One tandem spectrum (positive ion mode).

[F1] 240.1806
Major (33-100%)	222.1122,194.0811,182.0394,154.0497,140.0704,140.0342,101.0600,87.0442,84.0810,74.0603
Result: Ion formula probably C10H26NO5+. The call may need more than this one scan. RT 32 s.

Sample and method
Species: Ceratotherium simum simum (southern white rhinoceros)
MS platform: Q Exactive
Setting: zoo
Material: feces
Sex: female
Health: healthy
Method: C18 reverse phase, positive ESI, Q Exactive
Extract: methanol-water (1:1)
Latitude and longitude as deposited: 32.88 N, 117.23 W
Data set: SD Zoo - Rhino fecal samples 2019
